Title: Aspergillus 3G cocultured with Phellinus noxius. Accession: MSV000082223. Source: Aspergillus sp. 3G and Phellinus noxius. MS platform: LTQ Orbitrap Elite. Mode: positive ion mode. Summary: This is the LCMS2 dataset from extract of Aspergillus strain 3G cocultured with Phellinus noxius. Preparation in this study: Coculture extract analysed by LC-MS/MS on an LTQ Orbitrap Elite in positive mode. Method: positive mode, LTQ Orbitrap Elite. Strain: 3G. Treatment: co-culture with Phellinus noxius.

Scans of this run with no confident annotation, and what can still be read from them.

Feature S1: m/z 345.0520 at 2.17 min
Very strong | 299.0473 [C15H11N2O3S+ loss of CH2O2]; 317.0578 [C15H13N2O4S+ loss of CO]
Strong | 301.0635 [C15H13N2O3S+ loss of CO2]
Weak | 198.1486; 299.9982; 301.0005; 301.0382; 326.2323
Annotation: Ion formula C16H13N2O5S+; adduct and structure open. This scan alone may not settle the call.

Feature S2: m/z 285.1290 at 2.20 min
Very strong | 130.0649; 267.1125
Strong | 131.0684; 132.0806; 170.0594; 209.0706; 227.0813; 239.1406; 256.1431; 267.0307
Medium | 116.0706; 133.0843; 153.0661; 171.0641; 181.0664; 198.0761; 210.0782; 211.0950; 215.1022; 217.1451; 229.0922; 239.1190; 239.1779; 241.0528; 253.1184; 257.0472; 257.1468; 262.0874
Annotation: Fragments with one fitting formula: 116.0706 C5H10NO2+. No confident formula. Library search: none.

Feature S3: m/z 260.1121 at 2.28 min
Very strong | 214.1068 [C10H16NO4+ loss of CH2O2]; 242.1012 [C11H16NO5+ loss of H2O]
Strong | 228.1377
Medium | 196.0959 [C10H14NO3+ loss of CH2O2 + H2O]; 200.1425
Weak | 86.0958; 136.0597; 146.1162; 180.0843; 192.0488; 224.0902; 231.1480; 232.1515; 249.0878
Annotation: Best ion formula, uncertain: C11H18NO6+.
